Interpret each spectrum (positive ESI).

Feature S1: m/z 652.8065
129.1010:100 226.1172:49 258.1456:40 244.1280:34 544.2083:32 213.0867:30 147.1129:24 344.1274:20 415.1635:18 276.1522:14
Not annotated. tR 171 s.

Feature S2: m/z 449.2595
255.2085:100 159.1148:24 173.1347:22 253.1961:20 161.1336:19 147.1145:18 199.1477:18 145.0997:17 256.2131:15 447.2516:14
Unknown. tR 222 s.

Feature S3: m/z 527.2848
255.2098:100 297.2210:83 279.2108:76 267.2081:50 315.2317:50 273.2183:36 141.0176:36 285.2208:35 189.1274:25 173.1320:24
Likely formula C27H42O10 ([M+H]+, ion C27H43O10+). Likely class: Steroids and steroid derivatives. tR 226 s.
Assigned peaks: m/z 315.2317 C21H31O2+; m/z 297.2210 C21H29O+; m/z 285.2208 C20H29O+; m/z 279.2108 C21H27+; m/z 273.2183 C19H29O+; m/z 267.2081 C20H27+; m/z 255.2098 C19H27+; m/z 189.1274 C13H17O+; m/z 173.1320 C13H17+; m/z 141.0176 C6H5O4+

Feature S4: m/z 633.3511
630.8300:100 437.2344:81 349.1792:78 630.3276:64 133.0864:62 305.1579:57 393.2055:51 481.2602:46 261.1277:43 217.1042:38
No confident match or formula. tR 232 s.

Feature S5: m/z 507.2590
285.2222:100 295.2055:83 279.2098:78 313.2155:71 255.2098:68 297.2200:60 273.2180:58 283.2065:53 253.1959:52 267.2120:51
Tentative composition C27H39O9+. tR 233 s.
Assigned peaks: m/z 313.2155 C21H29O2+; m/z 297.2200 C21H29O+; m/z 295.2055 C21H27O+; m/z 285.2222 C20H29O+; m/z 283.2065 C20H27O+; m/z 279.2098 C21H27+; m/z 267.2120 C20H27+; m/z 255.2098 C19H27+; m/z 253.1959 C19H25+

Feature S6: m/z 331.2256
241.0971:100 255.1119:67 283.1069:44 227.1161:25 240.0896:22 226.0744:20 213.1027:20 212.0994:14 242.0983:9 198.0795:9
Tentative composition C21H31O3+. A better scan would help confirm this. Much of the strong signal is not assigned to this ion. tR 233 s.

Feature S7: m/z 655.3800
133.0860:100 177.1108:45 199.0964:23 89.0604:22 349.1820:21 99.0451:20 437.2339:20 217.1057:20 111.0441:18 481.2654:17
Fragments with one fitting formula: 99.0451 C5H7O2+, 89.0604 C4H9O2+. tR 236 s.

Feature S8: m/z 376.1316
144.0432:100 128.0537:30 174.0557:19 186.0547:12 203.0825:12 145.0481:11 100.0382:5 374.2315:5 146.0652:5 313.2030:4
[M+H]+ of C18H21N3O4S; best candidate, uncertain: Cc1onc(-c2ccccc2)c1C(=O)NCC1NC(C(=O)O)C(C)(C)S1. tR 237 s.
Candidates for C18H21N3O4S [M+H]+, with the chance of each: Cc1onc(-c2ccccc2)c1C(=O)NCC1NC(C(=O)O)C(C)(C)S1, p=66%; not listed, p=34%
Assigned peaks: m/z 174.0557 C10H8NO2+; m/z 144.0432 C9H6NO+; m/z 128.0537 C6H10NS+; m/z 100.0382 C4H6NO2+

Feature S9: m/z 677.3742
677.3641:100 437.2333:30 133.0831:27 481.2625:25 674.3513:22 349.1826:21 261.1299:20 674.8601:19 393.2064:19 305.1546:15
No annotation. tR 237 s.

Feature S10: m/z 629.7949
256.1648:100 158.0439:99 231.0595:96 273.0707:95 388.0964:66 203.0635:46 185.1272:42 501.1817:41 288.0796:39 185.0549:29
No annotation. tR 239 s.

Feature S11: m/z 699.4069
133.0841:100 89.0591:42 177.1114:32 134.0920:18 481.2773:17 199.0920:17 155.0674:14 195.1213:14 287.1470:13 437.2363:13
Tentative composition C40H59O10+. This spectrum alone may not be enough to confirm it. tR 241 s.
Assigned peaks: m/z 481.2773 C26H41O8+; m/z 437.2363 C20H37O10+; m/z 287.1470 C14H23O6+; m/z 195.1213 C8H19O5+

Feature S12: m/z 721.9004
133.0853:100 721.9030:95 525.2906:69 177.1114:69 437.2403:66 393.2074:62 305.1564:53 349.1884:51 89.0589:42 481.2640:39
Fragments with one fitting formula: 89.0589 C4H9O2+. tR 242 s.

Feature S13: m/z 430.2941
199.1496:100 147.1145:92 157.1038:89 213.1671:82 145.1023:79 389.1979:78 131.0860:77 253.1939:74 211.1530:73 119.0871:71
Tentative composition C26H40NO4+. Much of the strong signal is not assigned to this ion. tR 261 s.

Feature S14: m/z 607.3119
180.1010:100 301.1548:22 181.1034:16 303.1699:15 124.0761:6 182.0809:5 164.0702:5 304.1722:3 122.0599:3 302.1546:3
Tentative composition C33H43N4O7+. Likely class: Tetrapyrroles and derivatives. tR 263 s.
Assigned peaks: m/z 303.1699 C17H23N2O3+; m/z 301.1548 C17H21N2O3+; m/z 182.0809 C9H12NO3+; m/z 180.1010 C10H14NO2+; m/z 164.0702 C9H10NO2+; m/z 124.0761 C7H10NO+

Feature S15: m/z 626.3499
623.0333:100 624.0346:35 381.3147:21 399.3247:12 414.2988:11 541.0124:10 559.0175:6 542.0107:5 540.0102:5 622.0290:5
Tentative composition C32H52NO11+. Much of the strong signal is not assigned to this ion. tR 290 s.

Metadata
Organism: Homo sapiens
Instrument: maXis
Study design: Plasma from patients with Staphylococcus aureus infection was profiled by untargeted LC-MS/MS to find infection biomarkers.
This injection: material: plasma
Project: S aureus infection biomarkers
